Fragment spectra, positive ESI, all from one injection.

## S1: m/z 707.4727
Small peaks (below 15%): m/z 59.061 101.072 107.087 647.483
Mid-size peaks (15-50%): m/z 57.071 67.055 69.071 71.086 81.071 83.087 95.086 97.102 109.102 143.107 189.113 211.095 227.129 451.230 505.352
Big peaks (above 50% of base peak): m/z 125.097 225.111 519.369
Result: Fragments with one fitting formula: 143.107 C8H15O2+, 125.097 C8H13O+, 109.102 C8H13+, 107.087 C8H11+, 101.072 C4H9N2O+, 97.102 C7H13+, 95.086 C7H11+, 83.087 C6H11+, 81.071 C6H9+, 71.086 C5H11+, 69.071 C5H9+, 67.055 C5H7+, 59.061 C2H7N2+, 57.071 C4H9+. Elutes at 8.6 min.

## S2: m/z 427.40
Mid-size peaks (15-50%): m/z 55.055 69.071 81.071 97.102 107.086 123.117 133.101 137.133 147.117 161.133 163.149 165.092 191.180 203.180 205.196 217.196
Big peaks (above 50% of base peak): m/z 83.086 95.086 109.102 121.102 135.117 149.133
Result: Fragments with one fitting formula: 163.149 C12H19+, 161.133 C12H17+, 149.133 C11H17+, 147.117 C11H15+, 137.133 C10H17+, 135.117 C10H15+, 133.101 C10H13+, 123.117 C9H15+, 121.102 C9H13+, 109.102 C8H13+, 107.086 C8H11+, 97.102 C7H13+, 95.086 C7H11+, 83.086 C6H11+, 81.071 C6H9+, 69.071 C5H9+, 55.055 C4H7+. Elutes at 8.6 min.

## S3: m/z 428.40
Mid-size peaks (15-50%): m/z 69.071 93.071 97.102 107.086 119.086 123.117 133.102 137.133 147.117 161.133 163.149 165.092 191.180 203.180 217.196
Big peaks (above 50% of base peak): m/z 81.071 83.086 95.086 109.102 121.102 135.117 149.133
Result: Fragments with one fitting formula: 163.149 C12H19+, 161.133 C12H17+, 149.133 C11H17+, 147.117 C11H15+, 137.133 C10H17+, 135.117 C10H15+, 133.102 C10H13+, 123.117 C9H15+, 121.102 C9H13+, 119.086 C9H11+, 109.102 C8H13+, 107.086 C8H11+, 97.102 C7H13+, 95.086 C7H11+, 93.071 C7H9+, 83.086 C6H11+, 81.071 C6H9+, 69.071 C5H9+. Elutes at 8.6 min.

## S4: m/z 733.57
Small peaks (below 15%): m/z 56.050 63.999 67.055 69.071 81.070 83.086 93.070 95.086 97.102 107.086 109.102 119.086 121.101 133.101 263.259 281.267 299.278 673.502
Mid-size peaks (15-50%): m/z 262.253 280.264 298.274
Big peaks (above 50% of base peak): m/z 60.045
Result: Fragments with one fitting formula: 133.101 C10H13+, 121.101 C9H13+, 119.086 C9H11+, 109.102 C8H13+, 107.086 C8H11+, 97.102 C7H13+, 95.086 C7H11+, 93.070 C7H9+, 83.086 C6H11+, 81.070 C6H9+, 69.071 C5H9+, 67.055 C5H7+, 60.045 C2H6NO+, 56.050 C3H6N+. Elutes at 8.6 min.

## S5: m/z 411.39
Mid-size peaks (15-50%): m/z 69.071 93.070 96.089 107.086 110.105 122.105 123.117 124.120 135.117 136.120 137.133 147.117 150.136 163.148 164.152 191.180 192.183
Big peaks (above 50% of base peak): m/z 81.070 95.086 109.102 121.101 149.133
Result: Tentative composition C30H49+. What was isolated is the M+2 isotope of that ion. Confidence 0.83. Elutes at 8.6 min.

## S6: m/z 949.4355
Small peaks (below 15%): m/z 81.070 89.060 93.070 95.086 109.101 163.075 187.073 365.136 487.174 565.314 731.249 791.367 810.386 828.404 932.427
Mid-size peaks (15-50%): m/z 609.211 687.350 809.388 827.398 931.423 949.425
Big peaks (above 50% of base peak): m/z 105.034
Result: Fragments with one fitting formula: 109.101 C8H13+, 95.086 C7H11+, 93.070 C7H9+, 89.060 C4H9O2+, 81.070 C6H9+. Elutes at 8.6 min.

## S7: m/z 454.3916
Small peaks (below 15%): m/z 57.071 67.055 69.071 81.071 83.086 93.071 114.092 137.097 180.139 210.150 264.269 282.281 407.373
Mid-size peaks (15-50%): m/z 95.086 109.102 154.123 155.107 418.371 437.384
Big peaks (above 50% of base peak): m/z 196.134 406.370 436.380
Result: Fragments with one fitting formula: 155.107 C9H15O2+, 154.123 C9H16NO+, 137.097 C9H13O+, 114.092 C6H12NO+, 109.102 C8H13+, 95.086 C7H11+, 93.071 C7H9+, 83.086 C6H11+, 81.071 C6H9+, 69.071 C5H9+, 67.055 C5H7+, 57.071 C4H9+. Elutes at 8.7 min.

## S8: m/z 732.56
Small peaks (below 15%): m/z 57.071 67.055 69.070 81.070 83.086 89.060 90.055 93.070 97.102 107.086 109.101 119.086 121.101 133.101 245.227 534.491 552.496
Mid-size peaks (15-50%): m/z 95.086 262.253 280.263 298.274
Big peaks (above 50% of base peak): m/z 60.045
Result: Fragments with one fitting formula: 133.101 C10H13+, 121.101 C9H13+, 119.086 C9H11+, 109.101 C8H13+, 107.086 C8H11+, 97.102 C7H13+, 95.086 C7H11+, 93.070 C7H9+, 90.055 C3H8NO2+, 89.060 C4H9O2+, 83.086 C6H11+, 81.070 C6H9+, 69.070 C5H9+, 67.055 C5H7+, 60.045 C2H6NO+, 57.071 C4H9+. Elutes at 8.7 min.

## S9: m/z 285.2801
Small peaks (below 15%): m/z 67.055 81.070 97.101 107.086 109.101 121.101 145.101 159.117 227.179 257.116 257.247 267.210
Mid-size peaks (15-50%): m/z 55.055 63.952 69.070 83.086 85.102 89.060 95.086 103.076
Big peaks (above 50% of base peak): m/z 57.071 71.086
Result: Fragments with one fitting formula: 97.101 C7H13+, 89.060 C4H9O2+, 85.102 C6H13+, 83.086 C6H11+, 81.070 C6H9+, 71.086 C5H11+, 69.070 C5H9+, 67.055 C5H7+, 57.071 C4H9+, 55.055 C4H7+. Often a marker: 89.060 (polyethylene glycol unit); isomers are possible. Elutes at 8.7 min.

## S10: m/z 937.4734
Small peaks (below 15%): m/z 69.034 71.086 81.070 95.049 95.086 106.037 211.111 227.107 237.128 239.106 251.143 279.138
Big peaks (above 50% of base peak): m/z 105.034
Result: Fragments with one fitting formula: 95.086 C7H11+, 81.070 C6H9+. Elutes at 8.7 min.

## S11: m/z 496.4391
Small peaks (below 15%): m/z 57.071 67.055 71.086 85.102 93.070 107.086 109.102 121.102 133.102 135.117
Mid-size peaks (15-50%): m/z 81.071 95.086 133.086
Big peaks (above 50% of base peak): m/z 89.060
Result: Fragments with one fitting formula: 135.117 C10H15+, 133.102 C10H13+, 133.086 C6H13O3+, 109.102 C8H13+, 107.086 C8H11+, 95.086 C7H11+, 93.070 C7H9+, 89.060 C4H9O2+, 85.102 C6H13+, 81.071 C6H9+, 71.086 C5H11+, 57.071 C4H9+. Often a marker: 133.086 (polyethylene glycol unit), 89.060 (polyethylene glycol unit); isomers are possible. Elutes at 8.8 min.

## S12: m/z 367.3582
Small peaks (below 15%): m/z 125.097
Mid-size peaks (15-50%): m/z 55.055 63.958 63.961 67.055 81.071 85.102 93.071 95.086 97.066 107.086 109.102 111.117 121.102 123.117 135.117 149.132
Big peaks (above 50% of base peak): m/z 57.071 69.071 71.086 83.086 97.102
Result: Fragments with one fitting formula: 149.132 C11H17+, 135.117 C10H15+, 125.097 C8H13O+, 123.117 C9H15+, 121.102 C9H13+, 111.117 C8H15+, 109.102 C8H13+, 107.086 C8H11+, 97.102 C7H13+, 97.066 C6H9O+, 95.086 C7H11+, 93.071 C7H9+, 85.102 C6H13+, 83.086 C6H11+, 81.071 C6H9+, 71.086 C5H11+, 69.071 C5H9+, 67.055 C5H7+, 57.071 C4H9+, 55.055 C4H7+. Elutes at 8.8 min.

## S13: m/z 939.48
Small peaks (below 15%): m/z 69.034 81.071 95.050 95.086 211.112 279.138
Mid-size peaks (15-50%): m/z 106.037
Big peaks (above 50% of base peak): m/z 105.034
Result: Fragments with one fitting formula: 95.050 C6H7O+, 69.034 C4H5O+. Elutes at 8.8 min.

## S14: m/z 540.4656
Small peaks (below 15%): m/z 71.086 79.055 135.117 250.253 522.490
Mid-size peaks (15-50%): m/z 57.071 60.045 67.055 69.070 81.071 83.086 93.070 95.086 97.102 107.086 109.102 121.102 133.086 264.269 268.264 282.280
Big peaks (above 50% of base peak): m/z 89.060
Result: Fragments with one fitting formula: 135.117 C10H15+, 121.102 C9H13+, 109.102 C8H13+, 107.086 C8H11+, 97.102 C7H13+, 95.086 C7H11+, 93.070 C7H9+, 89.060 C4H9O2+, 83.086 C6H11+, 81.071 C6H9+, 79.055 C6H7+, 71.086 C5H11+, 69.070 C5H9+, 67.055 C5H7+, 60.045 C2H6NO+, 57.071 C4H9+. Often a marker: 89.060 (polyethylene glycol unit); isomers are possible. Elutes at 8.8 min.

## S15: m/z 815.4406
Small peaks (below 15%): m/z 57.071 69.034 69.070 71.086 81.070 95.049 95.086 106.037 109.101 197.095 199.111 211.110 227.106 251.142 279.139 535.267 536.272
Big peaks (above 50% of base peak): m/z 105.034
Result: Fragments with one fitting formula: 95.086 C7H11+, 81.070 C6H9+, 71.086 C5H11+, 69.034 C4H5O+, 57.071 C4H9+. Elutes at 8.8 min.

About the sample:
Organism: Euphorbiaceae
Acquired on: Q-Exactive Plus
Preparation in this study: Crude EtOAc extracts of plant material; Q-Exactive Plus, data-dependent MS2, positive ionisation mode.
Sample: method: Q-Exactive Plus, ddMS2, positive mode; material: plant crude extract; extract: ethyl acetate; setting: New Caledonia
Project: New Caledonian Euphorbiaceae part1
Tags: euphorbiaceae, new-caledonia
